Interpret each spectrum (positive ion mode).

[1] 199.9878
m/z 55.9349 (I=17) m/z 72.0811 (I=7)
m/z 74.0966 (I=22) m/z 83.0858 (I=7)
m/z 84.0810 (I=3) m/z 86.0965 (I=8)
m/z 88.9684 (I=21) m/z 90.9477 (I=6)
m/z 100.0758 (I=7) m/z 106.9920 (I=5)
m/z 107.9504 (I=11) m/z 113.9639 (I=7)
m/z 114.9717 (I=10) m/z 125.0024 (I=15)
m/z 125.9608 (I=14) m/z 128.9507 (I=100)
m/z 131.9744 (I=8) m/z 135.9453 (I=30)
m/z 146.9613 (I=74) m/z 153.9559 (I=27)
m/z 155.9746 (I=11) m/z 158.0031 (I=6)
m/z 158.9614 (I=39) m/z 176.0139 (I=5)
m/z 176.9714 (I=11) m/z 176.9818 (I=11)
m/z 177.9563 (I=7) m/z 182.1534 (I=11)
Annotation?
Likely inorganic or metal-containing ion. RT 1.5 min.

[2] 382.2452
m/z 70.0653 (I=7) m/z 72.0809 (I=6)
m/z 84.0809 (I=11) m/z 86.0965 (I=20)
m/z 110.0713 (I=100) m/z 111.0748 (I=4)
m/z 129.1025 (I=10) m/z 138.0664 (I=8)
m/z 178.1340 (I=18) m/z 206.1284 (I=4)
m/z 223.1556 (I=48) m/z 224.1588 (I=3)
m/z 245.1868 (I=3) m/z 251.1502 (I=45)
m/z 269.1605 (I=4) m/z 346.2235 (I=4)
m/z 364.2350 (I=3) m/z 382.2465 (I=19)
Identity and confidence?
Tentatively CCC(C)C(NC(=O)C(Cc1cnc[nH]1)NC(=O)C(N)CC(C)C)C(=O)O or a related isomer (C18H31N5O4, [M+H]+). RT 1.6 min.
Peak assignments: 382.2465 = C18H32N5O4+ precursor | 346.2235 = C18H28N5O2+ (loss of 2 H2O) | 251.1502 = C12H19N4O2+ (loss of C6H13NO2) | 223.1556 = C11H19N4O+ (loss of C7H13NO3) | 178.1340 = C10H16N3+ | 138.0664 = C6H8N3O+ | 129.1025 = C6H13N2O+ | 110.0713 = C5H8N3+ | 86.0965 = C5H12N+ | 84.0809 = C5H10N+ | 72.0809 = C4H10N+ | 70.0653 = C4H8N+

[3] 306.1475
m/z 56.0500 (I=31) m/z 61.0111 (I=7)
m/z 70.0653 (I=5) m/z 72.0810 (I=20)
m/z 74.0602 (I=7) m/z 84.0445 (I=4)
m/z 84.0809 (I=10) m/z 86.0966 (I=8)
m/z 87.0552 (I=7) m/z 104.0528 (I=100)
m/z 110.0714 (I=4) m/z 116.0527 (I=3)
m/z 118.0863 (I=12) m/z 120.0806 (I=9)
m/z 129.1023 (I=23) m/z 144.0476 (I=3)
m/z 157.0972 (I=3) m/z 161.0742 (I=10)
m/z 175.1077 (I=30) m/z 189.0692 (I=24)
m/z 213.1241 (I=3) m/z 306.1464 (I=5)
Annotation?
Likely Met-Gly-Val, CSCCC(N)C(=O)NCC(=O)NC(C(=O)O)C(C)C or a close isomer (C12H23N3O4S, [M+H]+). Class: Carboxylic acids and derivatives. RT 1.4 min.
Peak assignments: 306.1464 = C12H24N3O4S+ precursor | 189.0692 = C7H13N2O2S+ (loss of C5H11NO2) | 175.1077 = C7H15N2O3+ (loss of C5H9NOS) | 161.0742 = C6H13N2OS+ (loss of C6H11NO3) | 129.1023 = C6H13N2O+ (loss of C6H11NO3S) | 120.0806 = C8H10N+ (loss of C4H14N2O4S) | 118.0863 = C5H12NO2+ (loss of C7H12N2O2S) | 104.0528 = C4H10NS+ | 87.0552 = C3H7N2O+ | 86.0966 = C5H12N+ | 84.0809 = C5H10N+ | 74.0602 = C3H8NO+ | 72.0810 = C4H10N+ | 70.0653 = C4H8N+ | 61.0111 = C2H5S+ | 56.0500 = C3H6N+
Candidates for C12H23N3O4S [M+H]+, with the chance of each: Met-Gly-Val, CSCCC(N)C(=O)NCC(=O)NC(C(=O)O)C(C)C 0.75 | none of these 0.25

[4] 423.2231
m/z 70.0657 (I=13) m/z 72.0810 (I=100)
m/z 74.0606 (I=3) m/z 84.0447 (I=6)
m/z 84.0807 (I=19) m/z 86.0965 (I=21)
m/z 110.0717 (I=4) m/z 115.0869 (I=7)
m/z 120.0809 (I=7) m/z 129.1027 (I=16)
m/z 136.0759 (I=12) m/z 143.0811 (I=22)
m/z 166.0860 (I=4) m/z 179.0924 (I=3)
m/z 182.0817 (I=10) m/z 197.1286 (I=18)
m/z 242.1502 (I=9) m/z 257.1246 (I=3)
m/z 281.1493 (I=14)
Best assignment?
C20H31N4O6+; most likely C20H30N4O6 as [M+H]+. No structure assigned. RT 1.5 min.
Peak assignments: 281.1493 = C14H21N2O4+ (loss of C6H10N2O2) | 242.1502 = C11H20N3O3+ (loss of C9H11NO3) | 197.1286 = C10H17N2O2+ | 182.0817 = C9H12NO3+ | 166.0860 = C9H12NO2+ | 143.0811 = C6H11N2O2+ | 136.0759 = C8H10NO+ | 129.1027 = C6H13N2O+ | 120.0809 = C8H10N+ | 115.0869 = C5H11N2O+ | 110.0717 = C5H8N3+ | 86.0965 = C5H12N+ | 84.0807 = C5H10N+ | 84.0447 = C4H6NO+ | 72.0810 = C4H10N+ | 70.0657 = C4H8N+
Candidates for C20H30N4O6 [M+H]+, with the chance of each: CC(NC(=O)C(C)NC(=O)C(N)C(C)C)C(=O)NC(Cc1ccc(O)cc1)C(=O)O 0.39 | CCC(N)C(=O)NCC(=O)NC(C(=O)NC(Cc1ccc(O)cc1)C(=O)O)C(C)C (in silico) 0.03 | none of these 0.58

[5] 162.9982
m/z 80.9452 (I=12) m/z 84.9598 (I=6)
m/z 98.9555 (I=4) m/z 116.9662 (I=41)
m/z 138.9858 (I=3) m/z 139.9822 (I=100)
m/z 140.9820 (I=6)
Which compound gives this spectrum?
Likely inorganic or metal-containing ion. RT 1.4 min.

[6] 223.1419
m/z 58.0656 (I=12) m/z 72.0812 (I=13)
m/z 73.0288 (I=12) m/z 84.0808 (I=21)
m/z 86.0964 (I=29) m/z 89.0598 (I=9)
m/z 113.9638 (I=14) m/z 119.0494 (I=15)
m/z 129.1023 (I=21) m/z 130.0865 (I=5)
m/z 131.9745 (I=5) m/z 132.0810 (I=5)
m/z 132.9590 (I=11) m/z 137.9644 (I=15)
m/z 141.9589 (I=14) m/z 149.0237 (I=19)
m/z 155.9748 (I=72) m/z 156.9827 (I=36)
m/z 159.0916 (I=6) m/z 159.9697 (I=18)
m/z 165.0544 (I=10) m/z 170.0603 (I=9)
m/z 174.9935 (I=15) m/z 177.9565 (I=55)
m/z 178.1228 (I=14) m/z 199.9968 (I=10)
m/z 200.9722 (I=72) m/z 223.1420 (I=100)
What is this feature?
The ion is C10H20N2NaO2+. This ion alone may not settle the call. Some main peaks are unassigned, so the spectrum may be mixed. RT 1.4 min.

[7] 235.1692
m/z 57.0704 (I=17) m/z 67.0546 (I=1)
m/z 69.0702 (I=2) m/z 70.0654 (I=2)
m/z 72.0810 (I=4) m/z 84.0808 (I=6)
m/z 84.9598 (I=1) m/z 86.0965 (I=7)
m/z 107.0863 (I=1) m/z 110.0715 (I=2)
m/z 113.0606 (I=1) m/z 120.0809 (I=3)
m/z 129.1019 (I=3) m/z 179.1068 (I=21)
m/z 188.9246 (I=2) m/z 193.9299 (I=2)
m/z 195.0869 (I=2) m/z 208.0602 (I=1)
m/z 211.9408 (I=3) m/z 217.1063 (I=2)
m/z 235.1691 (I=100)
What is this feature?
Precursor loses C4H8 to 179.1068. Low-mass fragments fit 107.0863 C8H11+, 86.0965 C5H12N+, 84.0808 C5H10N+, 72.0810 C4H10N+, 70.0654 C4H8N+, 69.0702 C5H9+, 67.0546 C5H7+, 57.0704 C4H9+. No formula scored well. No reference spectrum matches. RT 1.3 min.

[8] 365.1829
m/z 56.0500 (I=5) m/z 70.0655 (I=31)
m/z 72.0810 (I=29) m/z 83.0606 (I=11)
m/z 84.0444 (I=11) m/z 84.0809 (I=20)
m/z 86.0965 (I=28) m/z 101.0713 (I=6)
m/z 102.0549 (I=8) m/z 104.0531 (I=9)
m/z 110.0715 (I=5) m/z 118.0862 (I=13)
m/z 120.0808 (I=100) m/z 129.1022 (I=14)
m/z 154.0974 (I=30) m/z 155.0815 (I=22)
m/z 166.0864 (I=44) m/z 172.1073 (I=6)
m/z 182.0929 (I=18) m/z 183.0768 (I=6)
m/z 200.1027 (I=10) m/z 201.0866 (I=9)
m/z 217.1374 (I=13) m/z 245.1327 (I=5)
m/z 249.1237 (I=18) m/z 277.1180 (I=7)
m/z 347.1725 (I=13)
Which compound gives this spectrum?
Likely Gln-Ala-Phe, CC(NC(=O)C(N)CCC(N)=O)C(=O)NC(Cc1ccccc1)C(=O)O or a close isomer (C17H24N4O5, [M+H]+). Class: Polypeptides. RT 1.3 min.
Peak assignments: 347.1725 = C17H23N4O4+ (loss of H2O) | 277.1180 = C14H17N2O4+ (loss of C3H8N2O) | 249.1237 = C13H17N2O3+ (loss of C4H8N2O2) | 201.0866 = C8H13N2O4+ (loss of C9H12N2O) | 200.1027 = C8H14N3O3+ (loss of C9H11NO2) | 183.0768 = C8H11N2O3+ (loss of C9H14N2O2) | 182.0929 = C8H12N3O2+ (loss of C9H13NO3) | 172.1073 = C7H14N3O2+ (loss of C10H11NO3) | 166.0864 = C9H12NO2+ (loss of C8H13N3O3) | 155.0815 = C7H11N2O2+ | 154.0974 = C7H12N3O+ | 129.1022 = C6H13N2O+ | 120.0808 = C8H10N+ | 118.0862 = C5H12NO2+ | 110.0715 = C5H8N3+ | 102.0549 = C4H8NO2+ | 101.0713 = C4H9N2O+ | 86.0965 = C5H12N+ | 84.0809 = C5H10N+ | 84.0444 = C4H6NO+ | 83.0606 = C4H7N2+ | 72.0810 = C4H10N+ | 70.0655 = C4H8N+ | 56.0500 = C3H6N+
Candidates for C17H24N4O5 [M+H]+, with the chance of each: Gln-Ala-Phe, CC(NC(=O)C(N)CCC(N)=O)C(=O)NC(Cc1ccccc1)C(=O)O 0.71 | none of these 0.29

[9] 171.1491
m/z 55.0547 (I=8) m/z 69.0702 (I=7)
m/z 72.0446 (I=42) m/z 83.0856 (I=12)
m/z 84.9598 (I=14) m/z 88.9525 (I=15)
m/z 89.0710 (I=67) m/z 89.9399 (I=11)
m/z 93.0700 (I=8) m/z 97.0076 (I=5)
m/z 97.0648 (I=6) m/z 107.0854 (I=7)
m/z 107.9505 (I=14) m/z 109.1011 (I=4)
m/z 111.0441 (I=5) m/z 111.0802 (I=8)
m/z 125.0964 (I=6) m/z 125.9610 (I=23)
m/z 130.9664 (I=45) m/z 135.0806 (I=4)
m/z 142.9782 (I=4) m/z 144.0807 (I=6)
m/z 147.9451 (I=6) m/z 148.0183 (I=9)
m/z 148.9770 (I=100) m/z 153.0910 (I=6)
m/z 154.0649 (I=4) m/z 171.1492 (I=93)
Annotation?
Ion formula probably C9H19N2O+. RT 1.5 min.

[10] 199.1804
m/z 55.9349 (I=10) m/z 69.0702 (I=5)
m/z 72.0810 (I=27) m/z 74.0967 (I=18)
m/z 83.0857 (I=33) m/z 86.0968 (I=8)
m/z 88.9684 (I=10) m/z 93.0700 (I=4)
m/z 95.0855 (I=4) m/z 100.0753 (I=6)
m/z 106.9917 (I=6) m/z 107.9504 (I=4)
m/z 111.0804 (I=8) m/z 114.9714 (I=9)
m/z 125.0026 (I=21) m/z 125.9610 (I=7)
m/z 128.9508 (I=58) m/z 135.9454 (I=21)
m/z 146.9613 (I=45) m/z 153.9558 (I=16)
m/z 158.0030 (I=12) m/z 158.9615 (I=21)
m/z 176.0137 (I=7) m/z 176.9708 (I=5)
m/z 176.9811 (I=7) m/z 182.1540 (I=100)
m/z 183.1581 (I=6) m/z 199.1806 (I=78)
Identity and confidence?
Ion formula probably C11H23N2O+. A better scan would help confirm this. RT 1.5 min.

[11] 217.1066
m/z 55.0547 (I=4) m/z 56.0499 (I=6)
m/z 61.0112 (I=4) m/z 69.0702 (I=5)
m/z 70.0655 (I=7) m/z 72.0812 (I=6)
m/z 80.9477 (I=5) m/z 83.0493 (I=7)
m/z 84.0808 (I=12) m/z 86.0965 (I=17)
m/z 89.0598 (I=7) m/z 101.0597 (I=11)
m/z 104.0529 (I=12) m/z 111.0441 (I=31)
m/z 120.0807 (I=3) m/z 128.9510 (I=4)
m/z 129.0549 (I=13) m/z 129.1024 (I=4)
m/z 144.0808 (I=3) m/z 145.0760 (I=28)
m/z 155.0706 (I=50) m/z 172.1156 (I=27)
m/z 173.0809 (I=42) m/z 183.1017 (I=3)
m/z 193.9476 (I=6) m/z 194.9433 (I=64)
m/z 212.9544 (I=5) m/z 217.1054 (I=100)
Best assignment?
Low-mass fragments fit 155.0706 C8H11O3+, 145.0760 C9H9N2+, 144.0808 C10H10N+, 129.0549 C6H9O3+, 120.0807 C8H10N+, 111.0441 C6H7O2+, 101.0597 C5H9O2+, 89.0598 C4H9O2+, 86.0965 C5H12N+, 84.0808 C5H10N+, 83.0493 C5H7O+, 72.0812 C4H10N+, 70.0655 C4H8N+, 69.0702 C5H9+, 56.0499 C3H6N+, 55.0547 C4H7+. No formula scored well. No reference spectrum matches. RT 1.4 min.

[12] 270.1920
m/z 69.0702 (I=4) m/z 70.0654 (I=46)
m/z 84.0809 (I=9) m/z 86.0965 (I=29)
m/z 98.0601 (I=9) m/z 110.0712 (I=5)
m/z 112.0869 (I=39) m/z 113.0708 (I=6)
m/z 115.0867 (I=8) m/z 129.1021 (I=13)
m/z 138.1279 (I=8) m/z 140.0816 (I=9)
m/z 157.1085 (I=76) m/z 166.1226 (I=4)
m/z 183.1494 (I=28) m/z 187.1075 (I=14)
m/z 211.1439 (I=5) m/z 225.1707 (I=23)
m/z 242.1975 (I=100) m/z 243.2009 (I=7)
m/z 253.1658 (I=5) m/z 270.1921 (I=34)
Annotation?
Tentatively cyclo(L-Leu-Arg), CC(C)CC1NC(=O)C(CCCNC(=N)N)NC1=O or a related isomer (C12H23N5O2, [M+H]+). Class: Carboxylic acids and derivatives. RT 1.6 min.
Peak assignments: 270.1921 = C12H24N5O2+ precursor | 253.1658 = C12H21N4O2+ (loss of NH3) | 242.1975 = C11H24N5O+ (loss of CO) | 225.1707 = C11H21N4O+ (loss of CH3NO) | 211.1439 = C11H19N2O2+ (loss of CH5N3) | 183.1494 = C10H19N2O+ (loss of C2H5N3O) | 166.1226 = C10H16NO+ (loss of C2H8N4O) | 157.1085 = C6H13N4O+ (loss of C6H11NO) | 140.0816 = C6H10N3O+ (loss of C6H14N2O) | 138.1279 = C9H16N+ (loss of C3H8N4O2) | 129.1021 = C6H13N2O+ (loss of C6H11N3O) | 115.0867 = C5H11N2O+ (loss of C7H13N3O) | 113.0708 = C5H9N2O+ (loss of C7H15N3O) | 112.0869 = C5H10N3+ (loss of C7H14N2O2) | 110.0712 = C5H8N3+ (loss of C7H16N2O2) | 98.0601 = C5H8NO+ (loss of C7H16N4O) | 86.0965 = C5H12N+ (loss of C7H12N4O2) | 84.0809 = C5H10N+ (loss of C7H14N4O2) | 70.0654 = C4H8N+ | 69.0702 = C5H9+
Candidates for C12H23N5O2 [M+H]+, with the chance of each: cyclo(L-Leu-Arg), CC(C)CC1NC(=O)C(CCCNC(=N)N)NC1=O 0.52 | CCC(C)C1NC(=O)C(CCCNC(=N)N)NC1=O (in silico) 0.05 | none of these 0.43

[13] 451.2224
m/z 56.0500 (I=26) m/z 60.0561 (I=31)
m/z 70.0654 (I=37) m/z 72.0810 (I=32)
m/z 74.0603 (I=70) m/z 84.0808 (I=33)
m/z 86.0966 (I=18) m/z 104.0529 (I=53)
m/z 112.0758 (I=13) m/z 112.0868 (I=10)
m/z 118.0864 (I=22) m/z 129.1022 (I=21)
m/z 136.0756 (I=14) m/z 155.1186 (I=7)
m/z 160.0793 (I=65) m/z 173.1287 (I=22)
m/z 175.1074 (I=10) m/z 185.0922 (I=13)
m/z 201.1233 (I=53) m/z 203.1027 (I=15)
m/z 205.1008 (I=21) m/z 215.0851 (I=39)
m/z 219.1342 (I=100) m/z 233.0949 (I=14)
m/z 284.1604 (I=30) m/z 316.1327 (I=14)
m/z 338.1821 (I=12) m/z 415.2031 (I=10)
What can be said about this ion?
Precursor loses 2 H2O to 415.2031. Low-mass fragments fit 173.1287 C8H17N2O2+, 155.1186 C8H15N2O+, 136.0756 C8H10NO+, 129.1022 C6H13N2O+, 118.0864 C5H12NO2+, 112.0868 C5H10N3+, 112.0758 C6H10NO+, 86.0966 C5H12N+, 84.0808 C5H10N+, 74.0603 C3H8NO+, 72.0810 C4H10N+, 70.0654 C4H8N+, 56.0500 C3H6N+. No formula scored well. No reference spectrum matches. RT 1.4 min.

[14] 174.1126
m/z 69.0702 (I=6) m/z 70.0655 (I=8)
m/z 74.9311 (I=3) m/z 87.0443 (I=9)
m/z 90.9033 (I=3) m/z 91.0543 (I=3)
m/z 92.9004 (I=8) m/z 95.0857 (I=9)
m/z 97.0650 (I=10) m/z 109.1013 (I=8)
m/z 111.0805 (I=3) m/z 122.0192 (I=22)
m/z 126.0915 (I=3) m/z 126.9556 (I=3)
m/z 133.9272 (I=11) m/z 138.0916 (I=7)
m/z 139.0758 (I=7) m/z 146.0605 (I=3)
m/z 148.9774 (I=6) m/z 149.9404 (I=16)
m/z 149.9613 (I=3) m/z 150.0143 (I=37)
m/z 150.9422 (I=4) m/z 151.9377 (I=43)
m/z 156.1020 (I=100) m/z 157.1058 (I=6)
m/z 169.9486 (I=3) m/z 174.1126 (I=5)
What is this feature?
The ion is C8H16NO3+. Some main peaks are unassigned, so the spectrum may be mixed. RT 1.4 min.

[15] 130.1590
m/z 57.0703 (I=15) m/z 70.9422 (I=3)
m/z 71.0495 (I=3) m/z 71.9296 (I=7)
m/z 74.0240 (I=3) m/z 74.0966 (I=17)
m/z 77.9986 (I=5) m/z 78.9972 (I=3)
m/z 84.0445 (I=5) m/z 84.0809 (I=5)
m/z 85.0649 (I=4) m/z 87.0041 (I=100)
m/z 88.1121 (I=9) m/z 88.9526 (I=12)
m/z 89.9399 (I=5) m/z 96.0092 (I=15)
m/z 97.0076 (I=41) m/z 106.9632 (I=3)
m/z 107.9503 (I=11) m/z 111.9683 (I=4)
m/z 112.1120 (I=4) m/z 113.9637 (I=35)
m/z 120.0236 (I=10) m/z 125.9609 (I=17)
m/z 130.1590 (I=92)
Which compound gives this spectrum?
Ion formula probably C8H20N+. A better scan would help confirm this. Some main peaks are unassigned, so the spectrum may be mixed. RT 1.3 min.

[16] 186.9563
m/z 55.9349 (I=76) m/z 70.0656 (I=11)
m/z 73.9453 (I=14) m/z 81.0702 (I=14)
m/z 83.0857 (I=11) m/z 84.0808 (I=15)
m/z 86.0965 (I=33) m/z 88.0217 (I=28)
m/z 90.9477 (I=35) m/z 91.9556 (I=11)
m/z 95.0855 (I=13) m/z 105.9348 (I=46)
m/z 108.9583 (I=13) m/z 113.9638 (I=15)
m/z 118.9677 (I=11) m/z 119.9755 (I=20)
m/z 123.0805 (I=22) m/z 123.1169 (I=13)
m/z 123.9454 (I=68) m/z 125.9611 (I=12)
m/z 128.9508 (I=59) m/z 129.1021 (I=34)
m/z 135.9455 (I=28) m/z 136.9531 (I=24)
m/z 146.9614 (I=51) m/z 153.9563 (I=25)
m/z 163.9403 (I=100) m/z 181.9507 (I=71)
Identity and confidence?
Likely inorganic or metal-containing ion. RT 1.5 min.

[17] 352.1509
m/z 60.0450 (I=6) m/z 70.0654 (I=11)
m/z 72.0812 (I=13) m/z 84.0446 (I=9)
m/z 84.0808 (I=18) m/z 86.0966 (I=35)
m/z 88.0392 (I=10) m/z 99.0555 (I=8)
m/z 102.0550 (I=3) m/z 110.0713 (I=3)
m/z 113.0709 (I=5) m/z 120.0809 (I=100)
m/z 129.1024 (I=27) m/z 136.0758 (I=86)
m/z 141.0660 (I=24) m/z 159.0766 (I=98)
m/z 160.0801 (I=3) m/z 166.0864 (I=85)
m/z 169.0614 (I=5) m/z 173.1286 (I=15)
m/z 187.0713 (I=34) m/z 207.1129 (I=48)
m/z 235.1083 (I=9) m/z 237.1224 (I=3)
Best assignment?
Likely Glu-Gly-Phe, NC(CCC(=O)O)C(=O)NCC(=O)NC(Cc1ccccc1)C(=O)O or a close isomer (C16H21N3O6, [M+H]+). RT 1.5 min.
Peak assignments: 235.1083 = C12H15N2O3+ (loss of C4H7NO3) | 207.1129 = C11H15N2O2+ (loss of C5H7NO4) | 187.0713 = C7H11N2O4+ (loss of C9H11NO2) | 173.1286 = C8H17N2O2+ (loss of C8H5NO4) | 169.0614 = C7H9N2O3+ (loss of C9H13NO3) | 166.0864 = C9H12NO2+ (loss of C7H10N2O4) | 159.0766 = C6H11N2O3+ (loss of C10H11NO3) | 141.0660 = C6H9N2O2+ | 136.0758 = C8H10NO+ | 129.1024 = C6H13N2O+ | 120.0809 = C8H10N+ | 113.0709 = C5H9N2O+ | 99.0555 = C4H7N2O+ | 88.0392 = C3H6NO2+ | 86.0966 = C5H12N+ | 84.0808 = C5H10N+ | 84.0446 = C4H6NO+ | 72.0812 = C4H10N+ | 70.0654 = C4H8N+ | 60.0450 = C2H6NO+
Candidates for C16H21N3O6 [M+H]+, with the chance of each: Glu-Gly-Phe, NC(CCC(=O)O)C(=O)NCC(=O)NC(Cc1ccccc1)C(=O)O 0.73 | none of these 0.27

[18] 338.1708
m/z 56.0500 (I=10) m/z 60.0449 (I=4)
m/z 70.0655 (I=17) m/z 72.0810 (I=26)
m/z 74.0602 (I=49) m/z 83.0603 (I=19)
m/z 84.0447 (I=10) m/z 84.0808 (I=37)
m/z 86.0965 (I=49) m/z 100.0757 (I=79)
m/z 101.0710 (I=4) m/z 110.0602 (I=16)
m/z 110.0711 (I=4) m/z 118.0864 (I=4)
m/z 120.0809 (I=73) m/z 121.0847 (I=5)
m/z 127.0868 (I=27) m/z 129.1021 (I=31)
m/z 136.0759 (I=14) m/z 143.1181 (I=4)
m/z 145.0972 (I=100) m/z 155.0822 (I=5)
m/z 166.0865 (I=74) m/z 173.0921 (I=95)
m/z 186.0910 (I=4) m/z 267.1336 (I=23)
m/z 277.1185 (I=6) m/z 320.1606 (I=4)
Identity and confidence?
Tentatively Thr-Ala-Phe, CC(NC(=O)C(N)C(C)O)C(=O)NC(Cc1ccccc1)C(=O)O or a related isomer (C16H23N3O5, [M+H]+). RT 1.5 min.
Peak assignments: 320.1606 = C16H22N3O4+ (loss of H2O) | 277.1185 = C14H17N2O4+ (loss of C2H7NO) | 267.1336 = C13H19N2O4+ (loss of C3H5NO) | 186.0910 = C12H12NO+ (loss of C4H12N2O4) | 173.0921 = C7H13N2O3+ (loss of C9H11NO2) | 166.0865 = C9H12NO2+ (loss of C7H12N2O3) | 155.0822 = C7H11N2O2+ (loss of C9H13NO3) | 145.0972 = C6H13N2O2+ (loss of C10H11NO3) | 143.1181 = C7H15N2O+ (loss of C9H9NO4) | 136.0759 = C8H10NO+ | 129.1021 = C6H13N2O+ | 127.0868 = C6H11N2O+ | 120.0809 = C8H10N+ | 110.0602 = C6H8NO+ | 101.0710 = C4H9N2O+ | 100.0757 = C5H10NO+ | 86.0965 = C5H12N+ | 84.0808 = C5H10N+ | 84.0447 = C4H6NO+ | 83.0603 = C4H7N2+ | 74.0602 = C3H8NO+ | 72.0810 = C4H10N+ | 70.0655 = C4H8N+ | 56.0500 = C3H6N+
Candidates for C16H23N3O5 [M+H]+, with the chance of each: Thr-Ala-Phe, CC(NC(=O)C(N)C(C)O)C(=O)NC(Cc1ccccc1)C(=O)O 0.27 | Ala-Thr-Phe, CC(N)C(=O)NC(C(=O)NC(Cc1ccccc1)C(=O)O)C(C)O 0.05 | none of these 0.68

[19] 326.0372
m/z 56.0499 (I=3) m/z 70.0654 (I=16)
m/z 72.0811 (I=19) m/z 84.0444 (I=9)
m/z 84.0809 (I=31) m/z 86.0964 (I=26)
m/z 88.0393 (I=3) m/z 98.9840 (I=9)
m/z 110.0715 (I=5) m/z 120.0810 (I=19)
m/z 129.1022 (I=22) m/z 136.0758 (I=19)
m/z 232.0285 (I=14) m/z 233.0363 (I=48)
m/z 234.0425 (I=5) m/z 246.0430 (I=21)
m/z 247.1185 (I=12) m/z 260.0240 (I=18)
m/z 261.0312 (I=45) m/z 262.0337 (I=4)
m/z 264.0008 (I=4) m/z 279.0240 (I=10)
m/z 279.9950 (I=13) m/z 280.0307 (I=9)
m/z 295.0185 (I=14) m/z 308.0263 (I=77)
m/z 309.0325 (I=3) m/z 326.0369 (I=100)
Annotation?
Likely Urothion, CSc1c(C(O)CO)sc2nc3nc(N)[nH]c(=O)c3nc12 (C11H11N5O3S2, [M+H]+). RT 1.5 min.
Peak assignments: 326.0369 = C11H12N5O3S2+ precursor | 308.0263 = C11H10N5O2S2+ (loss of H2O) | 295.0185 = C10H9N5O2S2+• | 280.0307 = C10H10N5OS2+ (loss of CH2O2) | 279.9950 = C9H6N5O2S2+ (loss of C2H6O) | 279.0240 = C10H9N5OS2+• | 264.0008 = C9H6N5OS2+ (piece *c1sc2nc3nc(N)[nH]c(=O)c3nc2c1SC) | 261.0312 = C10H7N5O2S+• | 260.0240 = C10H6N5O2S+ (loss of CH6OS) | 233.0363 = C9H7N5OS+• | 232.0285 = C9H6N5OS+ (loss of C2H6O2S) | 136.0758 = C8H10NO+ (loss of C3H2N4O2S2) | 120.0810 = C8H10N+ | 110.0715 = C5H8N3+ | 84.0444 = C4H6NO+ | 70.0654 = C4H8N+ | 56.0499 = C3H6N+
Candidates for C11H11N5O3S2 [M+H]+, with the chance of each: Urothion, CSc1c(C(O)CO)sc2nc3nc(N)[nH]c(=O)c3nc12 0.76 | none of these 0.24

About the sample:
Sample origin: Homo sapiens
Instrument: Q Exactive
Material: stool
Treatment: stored in buffer
Method: C18 RP UHPLC positive, Q Exactive
Dataset: Neurogerm Core buffer-stored samples.
